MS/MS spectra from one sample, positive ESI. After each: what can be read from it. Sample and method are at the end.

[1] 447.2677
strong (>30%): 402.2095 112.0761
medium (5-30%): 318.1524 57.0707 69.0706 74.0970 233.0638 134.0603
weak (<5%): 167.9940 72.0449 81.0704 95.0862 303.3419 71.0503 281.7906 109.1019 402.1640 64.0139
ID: Low-mass fragments fit 112.0761 C6H10NO+, 74.0970 C4H12N+. No formula scored well. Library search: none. RT = 10.2 min

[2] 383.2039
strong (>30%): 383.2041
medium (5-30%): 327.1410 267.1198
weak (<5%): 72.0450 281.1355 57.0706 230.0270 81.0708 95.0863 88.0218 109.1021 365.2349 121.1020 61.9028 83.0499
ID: Ion formula probably C18H32NaO7+. RT = 10.2 min

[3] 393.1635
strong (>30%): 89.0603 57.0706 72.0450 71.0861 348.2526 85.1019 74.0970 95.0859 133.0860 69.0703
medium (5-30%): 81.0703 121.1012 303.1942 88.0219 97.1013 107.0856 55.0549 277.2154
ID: Low-mass fragments fit 133.0860 C6H13O3+, 121.1012 C9H13+, 107.0856 C8H11+, 97.1013 C7H13+, 95.0859 C7H11+, 89.0603 C4H9O2+, 81.0703 C6H9+, 74.0970 C4H12N+, 72.0450 C3H6NO+, 71.0861 C5H11+, 69.0703 C5H9+. Often a marker: 133.0860 (polyethylene glycol unit), 89.0603 (polyethylene glycol unit); isomers are possible. No formula scored well. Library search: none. RT = 10.0 min

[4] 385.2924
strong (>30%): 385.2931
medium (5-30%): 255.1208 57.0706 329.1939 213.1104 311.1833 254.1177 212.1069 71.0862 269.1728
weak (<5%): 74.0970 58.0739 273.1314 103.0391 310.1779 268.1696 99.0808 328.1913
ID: Ion formula C20H42NaO5+; adduct and structure open. Another ion of the same compound would help confirm this. RT = 10.3 min

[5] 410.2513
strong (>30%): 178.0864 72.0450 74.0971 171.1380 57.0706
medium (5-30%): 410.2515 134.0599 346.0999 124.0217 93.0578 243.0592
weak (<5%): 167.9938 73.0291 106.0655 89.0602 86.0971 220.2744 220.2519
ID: Ion C20H37NNaO6+, likely [M+Na]+ of C20H37NO6; structure open. Another ion of the same compound would help confirm this. (p = 0.71). RT = 10.2 min.
Assigned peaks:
- 57.0706 C4H9+
- 72.0450 C3H6NO+
- 73.0291 C3H5O2+
- 74.0971 C4H12N+
- 134.0599 C8H8NO+
- 171.1380 C10H19O2+
- 178.0864 C10H12NO2+
- 410.2515 precursor

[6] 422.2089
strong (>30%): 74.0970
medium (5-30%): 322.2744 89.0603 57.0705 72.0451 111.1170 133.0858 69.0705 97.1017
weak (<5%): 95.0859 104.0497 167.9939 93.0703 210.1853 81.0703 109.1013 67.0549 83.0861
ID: Low-mass fragments fit 133.0858 C6H13O3+, 111.1170 C8H15+, 97.1017 C7H13+, 89.0603 C4H9O2+, 74.0970 C4H12N+, 72.0451 C3H6NO+, 69.0705 C5H9+. Ranked ion formulas (unconfirmed): C22H33NO5P+ (score 0.13, explains 80%). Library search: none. RT = 10.1 min

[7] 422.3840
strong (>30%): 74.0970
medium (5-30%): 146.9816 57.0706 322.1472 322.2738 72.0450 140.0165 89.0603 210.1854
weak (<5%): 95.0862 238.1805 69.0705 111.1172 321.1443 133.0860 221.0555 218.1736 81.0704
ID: Low-mass fragments fit 89.0603 C4H9O2+, 74.0970 C4H12N+, 72.0450 C3H6NO+. No formula scored well. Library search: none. RT = 10.1 min

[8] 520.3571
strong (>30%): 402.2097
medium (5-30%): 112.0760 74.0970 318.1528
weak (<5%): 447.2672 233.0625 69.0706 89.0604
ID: Low-mass fragments fit 112.0760 C6H10NO+, 74.0970 C4H12N+. No formula scored well. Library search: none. RT = 10.3 min

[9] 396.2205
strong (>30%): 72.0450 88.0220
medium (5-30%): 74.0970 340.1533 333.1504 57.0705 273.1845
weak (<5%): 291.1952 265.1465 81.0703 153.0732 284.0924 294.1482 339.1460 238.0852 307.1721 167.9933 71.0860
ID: Ranked ion formulas (unconfirmed): C21H34NO4S+ (score 0.66, explains 58%). The first would be C21H33NO4S as [M+H]+. Under C21H34NO4S+: main product ions: 88.0220 C3H6NS+, 81.0703 C6H9+, 74.0970 C4H12N+, 72.0450 C3H6NO+, 57.0705 C4H9+. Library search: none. RT = 10.3 min

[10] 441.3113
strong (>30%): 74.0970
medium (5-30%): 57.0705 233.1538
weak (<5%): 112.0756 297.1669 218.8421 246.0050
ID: Ranked ion formulas (unconfirmed): C27H41N2O3+ (score 0.76, explains 58%). The first would be C27H40N2O3 as [M+H]+. Under C27H41N2O3+: fragment formulas: 233.1538 C15H21O2+, 112.0756 C6H10NO+, 74.0970 C4H12N+, 57.0705 C4H9+. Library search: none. RT = 10.0 min

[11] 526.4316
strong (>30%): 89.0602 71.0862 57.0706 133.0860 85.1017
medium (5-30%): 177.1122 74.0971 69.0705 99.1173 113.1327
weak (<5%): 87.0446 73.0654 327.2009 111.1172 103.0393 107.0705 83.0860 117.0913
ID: Tentatively CCCCCCCCCCCCCOCCOCCOCCOCCOCCOCCOCCO or a related isomer (C27H56O8, [M+NH4]+). Likely class: Organooxygen compounds. (p = 0.68). RT = 10.4 min.
Chance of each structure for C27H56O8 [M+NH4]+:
- 0.68 CCCCCCCCCCCCCOCCOCCOCCOCCOCCOCCOCCO
- 0.04 CC(C)CCCCCCCCCCOCCOCCOCCOCCOCCOCCOCCO
- 0.28 other
Assigned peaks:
- 57.0706 C4H9+
- 69.0705 C5H9+
- 71.0862 C5H11+
- 73.0654 C4H9O+
- 85.1017 C6H13+
- 87.0446 C4H7O2+
- 99.1173 C7H15+
- 113.1327 C8H17+

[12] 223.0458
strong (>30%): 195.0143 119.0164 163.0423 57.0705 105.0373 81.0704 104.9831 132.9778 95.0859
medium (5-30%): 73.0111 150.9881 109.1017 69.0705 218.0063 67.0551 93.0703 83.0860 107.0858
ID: Losses from the precursor: C2H4 to 195.0143. No formula scored well. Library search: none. RT = 10.1 min

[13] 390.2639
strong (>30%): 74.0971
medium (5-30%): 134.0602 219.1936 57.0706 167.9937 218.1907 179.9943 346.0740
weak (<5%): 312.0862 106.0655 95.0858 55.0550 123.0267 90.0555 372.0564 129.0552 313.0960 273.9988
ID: Ion C23H36NO4+, likely [M+H]+ of C23H35NO4; structure open. (p = 0.74). RT = 10.1 min.
Assigned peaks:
- 57.0706 C4H9+
- 74.0971 C4H12N+
- 134.0602 C8H8NO+
- 218.1907 C15H24N+

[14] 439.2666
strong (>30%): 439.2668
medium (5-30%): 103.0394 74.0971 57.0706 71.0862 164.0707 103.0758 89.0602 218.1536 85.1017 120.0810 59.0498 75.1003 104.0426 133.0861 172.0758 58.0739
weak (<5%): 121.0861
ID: Low-mass fragments fit 172.0758 C11H10NO+, 133.0861 C6H13O3+, 121.0861 C5H13O3+, 120.0810 C8H10N+, 103.0758 C5H11O2+, 103.0394 C4H7O3+, 89.0602 C4H9O2+, 85.1017 C6H13+, 74.0971 C4H12N+, 71.0862 C5H11+. Often a marker: 133.0861 (polyethylene glycol unit), 120.0810 (phenylalanine immonium), 89.0602 (polyethylene glycol unit); isomers are possible. No formula scored well. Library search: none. RT = 10.3 min

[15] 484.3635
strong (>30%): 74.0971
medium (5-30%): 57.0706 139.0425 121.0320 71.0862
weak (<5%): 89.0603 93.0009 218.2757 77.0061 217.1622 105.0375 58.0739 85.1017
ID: Ion formula probably C27H50NO6+. Another ion of the same compound would help confirm this. (p = 0.68). RT = 10.3 min.
Assigned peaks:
- 57.0706 C4H9+
- 71.0862 C5H11+
- 74.0971 C4H12N+

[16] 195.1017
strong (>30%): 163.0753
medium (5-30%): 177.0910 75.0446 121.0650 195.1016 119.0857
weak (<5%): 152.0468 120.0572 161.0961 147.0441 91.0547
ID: Ion C11H15O3+, likely [M+H]+ of C11H14O3; structure open. (p = 0.85). RT = 10.1 min.
Assigned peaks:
- 75.0446 C3H7O2+
- 119.0857 C9H11+ (loss of C2H4O3)
- 121.0650 C8H9O+ (loss of C3H6O2)
- 163.0753 C10H11O2+ (loss of CH4O)
- 177.0910 C11H13O2+ (loss of H2O)
- 195.1016 precursor

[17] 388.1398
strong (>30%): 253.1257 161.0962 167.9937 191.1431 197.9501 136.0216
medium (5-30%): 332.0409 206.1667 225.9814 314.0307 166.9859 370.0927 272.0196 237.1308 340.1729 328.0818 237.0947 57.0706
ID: Low-mass fragments fit 161.0962 C11H13O+. Ranked ion formulas (unconfirmed): C15H27NNaO7S+ (score 0.14, explains 63%). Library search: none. RT = 10.3 min

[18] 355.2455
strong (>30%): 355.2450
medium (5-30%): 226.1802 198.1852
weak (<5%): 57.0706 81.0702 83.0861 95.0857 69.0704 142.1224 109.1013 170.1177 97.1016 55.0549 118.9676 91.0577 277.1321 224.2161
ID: Ion formula C18H36NaO5+; adduct and structure open. Another ion of the same compound would help confirm this. RT = 10.3 min

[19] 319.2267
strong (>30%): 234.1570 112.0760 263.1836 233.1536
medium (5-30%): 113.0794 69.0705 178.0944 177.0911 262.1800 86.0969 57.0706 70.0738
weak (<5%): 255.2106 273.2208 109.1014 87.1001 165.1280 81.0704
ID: Ion formula probably C20H31O3+. RT = 10.0 min

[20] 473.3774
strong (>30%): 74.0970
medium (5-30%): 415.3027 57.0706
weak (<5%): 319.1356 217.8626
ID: Low-mass fragments fit 74.0970 C4H12N+. Ranked ion formulas (unconfirmed): C26H53N2O3S+ (score 0.24, explains 56%). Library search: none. RT = 10.1 min

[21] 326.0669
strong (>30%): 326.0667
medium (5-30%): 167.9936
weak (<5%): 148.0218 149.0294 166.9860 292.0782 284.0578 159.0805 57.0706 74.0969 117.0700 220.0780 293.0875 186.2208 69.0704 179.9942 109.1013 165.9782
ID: Ion formula probably C18H16NOS2+. (p = 0.56). RT = 10.1 min.
Assigned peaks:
- 57.0706 C4H9+
- 69.0704 C5H9+
- 117.0700 C9H9+
- 148.0218 C8H6NS+
- 149.0294 C8H7NS+•
- 159.0805 C11H11O+
- 165.9782 C7H4NS2+
- 166.9860 C7H5NS2+•
- 167.9936 C7H6NS2+
- 179.9942 C8H6NS2+
- 284.0578 C16H14NS2+ (loss of C2H2O)
- 326.0667 precursor

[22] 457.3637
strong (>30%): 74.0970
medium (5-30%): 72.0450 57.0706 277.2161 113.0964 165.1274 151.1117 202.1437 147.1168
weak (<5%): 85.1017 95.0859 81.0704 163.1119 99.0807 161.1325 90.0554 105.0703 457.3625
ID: Ranked ion formulas (unconfirmed): C25H49N2O5+ (score 0.74, explains 83%). Under C25H49N2O5+: main product ions: 202.1437 C10H20NO3+, 165.1274 C11H17O+, 151.1117 C10H15O+, 147.1168 C11H15+, 113.0964 C7H13O+, 95.0859 C7H11+, 85.1017 C6H13+, 74.0970 C4H12N+, 72.0450 C3H6NO+, 57.0706 C4H9+. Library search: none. RT = 10.0 min

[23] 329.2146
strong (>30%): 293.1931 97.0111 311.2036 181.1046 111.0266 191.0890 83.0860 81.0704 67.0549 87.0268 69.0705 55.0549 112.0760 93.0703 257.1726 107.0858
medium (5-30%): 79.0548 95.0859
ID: Ion formula probably C18H33O3S+. (p = 0.76). RT = 10.1 min.
Assigned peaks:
- 55.0549 C4H7+
- 67.0549 C5H7+
- 69.0705 C5H9+
- 79.0548 C6H7+
- 81.0704 C6H9+
- 83.0860 C6H11+
- 87.0268 C4H7S+
- 93.0703 C7H9+
- 95.0859 C7H11+
- 97.0111 C5H5S+
- 107.0858 C8H11+
- 111.0266 C6H7S+
- 181.1046 C11H17S+

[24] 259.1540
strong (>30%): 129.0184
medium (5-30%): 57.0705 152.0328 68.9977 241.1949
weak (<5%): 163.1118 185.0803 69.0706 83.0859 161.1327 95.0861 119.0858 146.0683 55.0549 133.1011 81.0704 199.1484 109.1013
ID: Ion C13H23O5+, likely [M+H]+ of C13H22O5; structure open. (p = 0.90). RT = 10.2 min.
Chance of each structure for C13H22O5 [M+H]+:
- 0.12 dibutyl 2-acetylpropanedioate, CCCCOC(=O)C(C(C)=O)C(=O)OCCCC
- 0.04 dibutyl 3-oxopentanedioate, CCCCOC(=O)CC(=O)CC(=O)OCCCC
- 0.84 other
Assigned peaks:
- 57.0705 C4H9+
- 68.9977 C3HO2+
- 69.0706 C5H9+
- 129.0184 C5H5O4+
- 163.1118 C11H15O+ (loss of C2H8O4)

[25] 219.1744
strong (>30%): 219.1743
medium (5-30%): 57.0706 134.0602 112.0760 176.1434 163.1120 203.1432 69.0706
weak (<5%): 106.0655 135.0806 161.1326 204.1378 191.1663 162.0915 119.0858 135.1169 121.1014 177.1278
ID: Ion formula C15H23O+; adduct and structure open. RT = 10.1 min

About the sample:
Acquired on: Q Exactive HF
Preparation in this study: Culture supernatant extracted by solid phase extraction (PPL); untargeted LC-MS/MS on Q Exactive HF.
Material: culture supernatant
Extract: solid phase extraction (PPL)
Dataset: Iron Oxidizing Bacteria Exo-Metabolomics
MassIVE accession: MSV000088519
